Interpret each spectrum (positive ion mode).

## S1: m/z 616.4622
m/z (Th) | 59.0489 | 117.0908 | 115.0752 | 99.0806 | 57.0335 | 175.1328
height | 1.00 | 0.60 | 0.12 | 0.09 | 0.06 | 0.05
assignment | C3H7O+ | C6H13O2+ | C6H11O2+ | C6H11O+ | C3H5O+ | C9H19O3+
Likely PPG (10), CC(O)COC(C)COC(C)COC(C)COC(C)COC(C)COC(C)COC(C)COC(C)COC(C)CO (C30H62O11, [M+NH4]+). Class: Organooxygen compounds. (p = 0.79). Retention 15.5 min.
Chance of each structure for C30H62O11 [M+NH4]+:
0.79 PPG (10), CC(O)COC(C)COC(C)COC(C)COC(C)COC(C)COC(C)COC(C)COC(C)COC(C)CO
0.06 CC(O)COC(C)COC(C)COC(C)COC(C)COCC(C)OCC(C)OCC(C)OCC(C)OCC(C)O
0.15 none of these

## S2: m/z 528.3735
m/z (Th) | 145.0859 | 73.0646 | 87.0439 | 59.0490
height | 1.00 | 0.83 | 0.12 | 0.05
assignment | C7H13O3+ | C4H9O+ | C4H7O2+ | C3H7O+
Ion C25H54NO10+, likely [M+NH4]+ of C25H50O10; structure open. (p = 0.84). Retention 15.5 min.

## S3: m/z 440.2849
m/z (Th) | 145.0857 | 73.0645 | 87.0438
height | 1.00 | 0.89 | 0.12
assignment | C7H13O3+ | C4H9O+ | C4H7O2+
Ion C20H42NO9+, likely [M+NH4]+ of C20H38O9; structure open. (p = 0.79). Retention 15.6 min.

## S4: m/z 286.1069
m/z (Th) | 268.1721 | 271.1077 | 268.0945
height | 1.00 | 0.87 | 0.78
The ion is C16H16NO4+. A better scan would help confirm this. Retention 15.6 min.

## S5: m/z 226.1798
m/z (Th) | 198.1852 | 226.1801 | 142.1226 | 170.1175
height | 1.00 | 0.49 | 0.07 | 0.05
assignment | C12H24NO+ (CO lost) | C13H24NO2+ precursor | C8H16NO+ (C5H8O lost) | C9H16NO2+ (C4H8 lost)
[M+H-H2O]+ of C13H25NO3; a weak lead is 5-(dibutylamino)-5-oxopentanoic acid, CCCCN(CCCC)C(=O)CCCC(=O)O or something close to it. Class: Fatty Acyls. (p = 0.52). Retention 15.7 min.
Chance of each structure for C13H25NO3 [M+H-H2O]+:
0.33 5-(dibutylamino)-5-oxopentanoic acid, CCCCN(CCCC)C(=O)CCCC(=O)O
0.06 5-[bis(2-methylpropyl)amino]-5-oxopentanoic acid, CC(C)CN(CC(C)C)C(=O)CCCC(=O)O
0.61 none of these

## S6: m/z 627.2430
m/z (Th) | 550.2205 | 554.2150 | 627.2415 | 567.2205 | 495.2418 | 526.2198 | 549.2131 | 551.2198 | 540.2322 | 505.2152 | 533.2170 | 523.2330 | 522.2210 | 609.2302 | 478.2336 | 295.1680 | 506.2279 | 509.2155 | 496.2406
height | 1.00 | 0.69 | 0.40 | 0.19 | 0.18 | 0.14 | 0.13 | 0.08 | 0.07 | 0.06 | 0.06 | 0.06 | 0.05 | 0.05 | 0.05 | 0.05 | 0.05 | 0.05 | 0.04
Formula candidates: C35H36FN4O4S+, score 0.16. Retention 16.0 min.

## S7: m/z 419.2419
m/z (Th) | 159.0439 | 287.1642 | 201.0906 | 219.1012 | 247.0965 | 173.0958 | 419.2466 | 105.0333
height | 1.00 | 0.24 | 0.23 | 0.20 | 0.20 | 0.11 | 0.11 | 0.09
assignment | C10H7O2+ | C18H23O3+ | C13H13O2+ | C13H15O3+ | C14H15O4+ | C12H13O+ | C24H35O6+ precursor | C7H5O+
Best ion formula, uncertain: C24H35O6+. (p = 0.64). Retention 16.0 min.

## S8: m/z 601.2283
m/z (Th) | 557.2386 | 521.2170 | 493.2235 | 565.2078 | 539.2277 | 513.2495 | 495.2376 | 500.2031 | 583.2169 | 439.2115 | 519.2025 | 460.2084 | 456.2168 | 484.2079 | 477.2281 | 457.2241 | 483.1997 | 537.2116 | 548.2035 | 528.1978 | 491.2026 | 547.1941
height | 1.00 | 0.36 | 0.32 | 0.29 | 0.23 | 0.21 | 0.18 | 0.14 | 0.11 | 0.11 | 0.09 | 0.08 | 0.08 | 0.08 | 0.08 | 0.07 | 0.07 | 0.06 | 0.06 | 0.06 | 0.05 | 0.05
assignment | C31H33N4O6+ (CO2 lost) | - | C30H29N4O3+ | C32H29N4O6+ (2 H2O lost) | C31H31N4O5+ (CH2O3 lost) | C30H33N4O4+ (C2O4 lost) | C30H31N4O3+ | - | C32H31N4O7+ (H2O lost) | - | C31H27N4O4+ (CH6O4 lost) | - | C29H30NO4+ | - | C30H29N4O2+ | - | - | C31H29N4O5+ (CH2O2 + H2O lost) | - | - | - | -
Ion C32H33N4O8+, likely [M+H]+ of C32H32N4O8; structure open. (p = 0.82). Retention 16.2 min.

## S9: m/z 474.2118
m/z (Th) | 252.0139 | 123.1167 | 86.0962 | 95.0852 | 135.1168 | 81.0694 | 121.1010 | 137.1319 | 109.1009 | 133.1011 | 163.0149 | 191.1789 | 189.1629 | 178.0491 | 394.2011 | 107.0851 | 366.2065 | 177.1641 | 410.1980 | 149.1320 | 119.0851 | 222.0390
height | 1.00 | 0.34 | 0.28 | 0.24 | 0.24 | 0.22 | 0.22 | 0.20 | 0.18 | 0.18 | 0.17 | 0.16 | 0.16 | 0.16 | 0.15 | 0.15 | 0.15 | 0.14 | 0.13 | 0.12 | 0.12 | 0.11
assignment | C10H6NO7+ | C9H15+ | C5H12N+ | C7H11+ | C10H15+ | C6H9+ | C9H13+ | C10H17+ | C8H13+ | C10H13+ | - | C14H23+ | C14H21+ | C9H8NO3+ | C24H28NO4+ (CH4O4 lost) | C8H11+ | C23H28NO3+ | C13H21+ | - | C11H17+ | C9H11+ | C10H8NO5+
Ion C25H32NO8+, likely [M+H]+ of C25H31NO8; structure open. Class: Naphthopyrans. (p = 0.83). Retention 16.3 min.

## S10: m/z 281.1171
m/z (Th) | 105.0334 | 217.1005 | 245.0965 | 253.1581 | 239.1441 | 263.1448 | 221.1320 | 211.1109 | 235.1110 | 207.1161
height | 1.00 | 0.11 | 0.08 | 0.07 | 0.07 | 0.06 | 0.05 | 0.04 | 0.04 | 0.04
assignment | C7H5O+ | C17H13+ (CH2O2 + H2O lost) | C18H13O+ (2 H2O lost) | - | - | - | - | C15H15O+ (C3H2O2 lost) | C17H15O+ (CH2O2 lost) | C16H15+ (C2H2O3 lost)
Ion C18H17O3+, likely [M+H]+ of C18H16O3; structure open. (p = 0.84). Retention 16.3 min.

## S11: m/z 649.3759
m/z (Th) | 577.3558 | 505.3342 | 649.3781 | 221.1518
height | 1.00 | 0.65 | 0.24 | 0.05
assignment | - | C24H50NaO9+ | C30H58NaO13+ precursor | -
Ion C30H58NaO13+, likely [M+Na]+ of C30H58O13; structure open. Another ion of the same compound would help confirm this. (p = 0.81). Retention 16.4 min.

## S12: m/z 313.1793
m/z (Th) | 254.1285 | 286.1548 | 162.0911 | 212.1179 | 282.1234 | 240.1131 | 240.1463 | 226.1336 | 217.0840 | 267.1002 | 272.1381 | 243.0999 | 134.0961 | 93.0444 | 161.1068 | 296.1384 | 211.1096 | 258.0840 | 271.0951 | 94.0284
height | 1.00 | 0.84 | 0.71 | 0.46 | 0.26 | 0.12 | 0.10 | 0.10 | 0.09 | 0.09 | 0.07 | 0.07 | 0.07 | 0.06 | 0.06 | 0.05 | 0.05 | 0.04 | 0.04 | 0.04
The ion is C20H25O3+. A better scan would help confirm this. Retention 16.4 min.

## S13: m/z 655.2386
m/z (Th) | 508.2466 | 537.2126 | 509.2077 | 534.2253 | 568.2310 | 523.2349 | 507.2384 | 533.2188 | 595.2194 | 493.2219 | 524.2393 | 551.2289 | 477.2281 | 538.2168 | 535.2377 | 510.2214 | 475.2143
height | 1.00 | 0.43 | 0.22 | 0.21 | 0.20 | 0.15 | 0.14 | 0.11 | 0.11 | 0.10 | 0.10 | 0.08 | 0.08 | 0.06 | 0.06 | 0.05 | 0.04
Formula candidates: C35H35N4O9+, score 0.10. Retention 16.4 min.

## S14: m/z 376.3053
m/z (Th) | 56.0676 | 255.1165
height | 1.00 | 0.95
The ion is C20H42NO5+. A better scan would help confirm this. Retention 16.5 min.

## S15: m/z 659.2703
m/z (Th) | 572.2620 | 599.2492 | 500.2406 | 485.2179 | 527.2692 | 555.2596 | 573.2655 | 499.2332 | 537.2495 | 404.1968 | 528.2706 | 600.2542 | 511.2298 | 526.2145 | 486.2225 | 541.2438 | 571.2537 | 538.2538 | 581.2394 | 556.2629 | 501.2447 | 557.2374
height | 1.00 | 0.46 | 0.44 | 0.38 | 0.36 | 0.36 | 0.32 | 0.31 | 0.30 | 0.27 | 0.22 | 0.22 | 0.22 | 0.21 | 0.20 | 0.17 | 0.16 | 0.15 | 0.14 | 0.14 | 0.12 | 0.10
assignment | - | C33H35N4O7+ (C2H4O2 lost) | - | C28H29N4O4+ | - | C32H35N4O5+ | - | C29H31N4O4+ | C32H33N4O4+ | C24H26N3O3+ | C31H36N4O4+• | - | C27H33N3O7+• | - | C25H32N3O7+ | C31H33N4O5+ | C32H35N4O6+ (C3H4O3 lost) | - | C33H33N4O6+ (C2H6O3 lost) | - | - | C31H33N4O6+
Ion C35H39N4O9+, likely [M+H]+ of C35H38N4O9; structure open. (p = 0.76). Retention 16.5 min.

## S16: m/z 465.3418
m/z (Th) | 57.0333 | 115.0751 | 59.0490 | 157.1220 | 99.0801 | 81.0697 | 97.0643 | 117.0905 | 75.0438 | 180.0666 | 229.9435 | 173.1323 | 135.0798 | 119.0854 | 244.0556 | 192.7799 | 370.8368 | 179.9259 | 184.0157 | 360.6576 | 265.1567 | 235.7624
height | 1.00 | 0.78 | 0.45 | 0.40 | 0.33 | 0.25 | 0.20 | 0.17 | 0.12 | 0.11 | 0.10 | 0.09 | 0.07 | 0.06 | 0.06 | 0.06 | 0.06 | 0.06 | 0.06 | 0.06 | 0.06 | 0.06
assignment | C3H5O+ | C6H11O2+ | C3H7O+ | C9H17O2+ | C6H11O+ | C6H9+ | C6H9O+ | C6H13O2+ | C3H7O2+ | - | - | C13H17+ | C9H11O+ | C9H11+ | - | - | - | - | - | - | - | -
Ion C24H49O8+, likely [M+H]+ of C24H48O8; structure open. Class: Organooxygen compounds. (p = 0.86). Retention 16.6 min.
Chance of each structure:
0.16 C=CCOCC(C)OCC(C)OCC(C)OCC(C)OCC(C)OCC(C)OCC(C)O as [M+H]+ (in silico)
0.10 PPG (8), CC(O)COC(C)COC(C)COC(C)COC(C)COC(C)COC(C)COC(C)CO as [M+H-H2O]+
0.74 none of these

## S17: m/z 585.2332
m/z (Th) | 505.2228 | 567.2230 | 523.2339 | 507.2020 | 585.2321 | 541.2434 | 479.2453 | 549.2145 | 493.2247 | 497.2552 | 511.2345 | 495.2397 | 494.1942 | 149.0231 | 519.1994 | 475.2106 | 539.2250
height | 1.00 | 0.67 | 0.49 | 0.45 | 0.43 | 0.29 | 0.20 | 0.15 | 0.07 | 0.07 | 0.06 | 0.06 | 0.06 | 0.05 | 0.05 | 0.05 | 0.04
assignment | C31H29N4O3+ (CH4O4 lost) | C32H31N4O6+ (H2O lost) | C31H31N4O4+ (CH2O3 lost) | C30H27N4O4+ (C2H6O3 lost) | C32H33N4O7+ precursor | C31H33N4O5+ (CO2 lost) | - | - | - | C30H33N4O3+ (C2O4 lost) | - | - | C31H28NO5+ (CH5N3O2 lost) | C8H5O3+ | - | - | -
Best ion formula, uncertain: C32H33N4O7+. (p = 0.51). Retention 16.7 min.

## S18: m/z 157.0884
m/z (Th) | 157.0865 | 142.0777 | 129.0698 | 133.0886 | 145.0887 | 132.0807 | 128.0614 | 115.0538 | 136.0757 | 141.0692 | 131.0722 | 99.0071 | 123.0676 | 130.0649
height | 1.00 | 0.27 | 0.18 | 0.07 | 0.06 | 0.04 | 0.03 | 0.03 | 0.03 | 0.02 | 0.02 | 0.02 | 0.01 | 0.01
Small ions: 141.0692 C11H9+, 129.0698 C10H9+, 115.0538 C9H7+. Retention 16.7 min.

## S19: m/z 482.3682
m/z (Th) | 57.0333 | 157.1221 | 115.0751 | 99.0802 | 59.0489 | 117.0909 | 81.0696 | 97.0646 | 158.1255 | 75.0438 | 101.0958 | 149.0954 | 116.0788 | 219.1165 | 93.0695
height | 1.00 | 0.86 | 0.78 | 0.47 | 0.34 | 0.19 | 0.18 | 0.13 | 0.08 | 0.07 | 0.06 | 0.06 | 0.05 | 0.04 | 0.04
assignment | C3H5O+ | C9H17O2+ | C6H11O2+ | C6H11O+ | C3H7O+ | C6H13O2+ | C6H9+ | C6H9O+ | - | C3H7O2+ | C6H13O+ | C10H13O+ | - | - | C7H9+
Ion C24H52NO8+, likely [M+NH4]+ of C24H48O8; structure open. Class: Organooxygen compounds. (p = 0.88). Retention 16.7 min.
Chance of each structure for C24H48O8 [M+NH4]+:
0.22 C=CCOCC(C)OCC(C)OCC(C)OCC(C)OCC(C)OCC(C)OCC(C)O (in silico)
0.78 none of these

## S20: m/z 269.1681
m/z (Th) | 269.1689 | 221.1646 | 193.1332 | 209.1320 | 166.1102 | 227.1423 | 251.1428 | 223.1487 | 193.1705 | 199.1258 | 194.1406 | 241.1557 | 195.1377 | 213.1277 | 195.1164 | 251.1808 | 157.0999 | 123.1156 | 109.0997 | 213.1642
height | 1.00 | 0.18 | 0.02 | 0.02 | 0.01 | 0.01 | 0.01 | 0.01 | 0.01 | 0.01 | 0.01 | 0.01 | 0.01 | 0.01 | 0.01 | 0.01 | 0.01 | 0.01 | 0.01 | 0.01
Formula candidates: C14H25N2OS+, score 0.24. Losses from the precursor: CH4S to 221.1646. Retention 16.8 min.

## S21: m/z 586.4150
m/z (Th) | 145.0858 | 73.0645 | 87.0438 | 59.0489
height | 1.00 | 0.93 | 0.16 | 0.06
assignment | C7H13O3+ | C4H9O+ | C4H7O2+ | C3H7O+
Ion C28H60NO11+, likely [M+NH4]+ of C28H56O11; structure open. (p = 0.77). Retention 16.8 min.

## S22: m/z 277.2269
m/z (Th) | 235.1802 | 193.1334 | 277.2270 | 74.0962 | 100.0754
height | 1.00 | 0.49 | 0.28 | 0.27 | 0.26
assignment | C14H23N2O+ (C3H6 lost) | C11H17N2O+ (C6H12 lost) | C17H29N2O+ precursor | C4H12N+ | C5H10NO+
[M+H]+ of C17H28N2O; best candidate, uncertain: 3-[2,6-di(propan-2-yl)phenyl]-1,1-diethylurea, CCN(CC)C(=O)Nc1c(C(C)C)cccc1C(C)C. Class: Benzene and substituted derivatives. (p = 0.66). Retention 16.9 min.
Chance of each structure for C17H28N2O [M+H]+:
0.66 3-[2,6-di(propan-2-yl)phenyl]-1,1-diethylurea, CCN(CC)C(=O)Nc1c(C(C)C)cccc1C(C)C
0.34 none of these

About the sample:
Source given for the study: environmental samples
Mass spectrometer: Q Exactive
Study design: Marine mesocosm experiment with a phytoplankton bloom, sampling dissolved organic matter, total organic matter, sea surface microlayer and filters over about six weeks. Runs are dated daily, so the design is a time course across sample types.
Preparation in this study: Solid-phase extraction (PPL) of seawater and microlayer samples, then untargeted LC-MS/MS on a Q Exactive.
Material: dissolved organic matter
Setting: seaspray mesocosm
Extract: solid-phase extraction (PPL)
Title: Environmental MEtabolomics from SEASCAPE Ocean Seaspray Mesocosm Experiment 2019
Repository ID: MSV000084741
